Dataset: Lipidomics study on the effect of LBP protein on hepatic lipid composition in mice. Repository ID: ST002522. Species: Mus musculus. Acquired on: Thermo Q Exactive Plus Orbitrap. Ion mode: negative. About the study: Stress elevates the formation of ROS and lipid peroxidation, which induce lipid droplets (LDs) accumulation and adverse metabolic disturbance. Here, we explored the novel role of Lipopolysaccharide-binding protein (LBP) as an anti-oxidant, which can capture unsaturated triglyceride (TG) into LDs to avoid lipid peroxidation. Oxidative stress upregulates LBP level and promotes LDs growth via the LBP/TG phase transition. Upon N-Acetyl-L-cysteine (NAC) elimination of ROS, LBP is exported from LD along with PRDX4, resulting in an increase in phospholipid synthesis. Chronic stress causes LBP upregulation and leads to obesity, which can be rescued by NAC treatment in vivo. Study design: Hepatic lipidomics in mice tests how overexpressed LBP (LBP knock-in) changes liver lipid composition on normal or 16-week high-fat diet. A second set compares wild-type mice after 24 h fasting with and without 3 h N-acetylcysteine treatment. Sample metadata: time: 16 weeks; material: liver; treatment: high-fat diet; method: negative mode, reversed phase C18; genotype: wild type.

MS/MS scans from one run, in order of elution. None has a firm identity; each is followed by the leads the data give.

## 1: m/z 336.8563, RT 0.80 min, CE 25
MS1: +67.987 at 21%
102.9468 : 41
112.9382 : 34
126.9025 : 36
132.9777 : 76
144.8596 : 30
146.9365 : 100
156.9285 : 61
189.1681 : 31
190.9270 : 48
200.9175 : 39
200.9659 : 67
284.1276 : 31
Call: Likely inorganic or metal-containing ion.

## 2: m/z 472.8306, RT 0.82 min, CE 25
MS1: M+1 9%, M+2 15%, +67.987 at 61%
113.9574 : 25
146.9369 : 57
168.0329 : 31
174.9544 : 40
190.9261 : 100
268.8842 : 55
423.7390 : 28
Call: Likely inorganic or metal-containing ion.

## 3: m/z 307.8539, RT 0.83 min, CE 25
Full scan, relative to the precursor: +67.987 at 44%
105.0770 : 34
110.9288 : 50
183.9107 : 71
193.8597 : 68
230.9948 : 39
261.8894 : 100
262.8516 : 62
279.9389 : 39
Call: Likely inorganic or metal-containing ion.
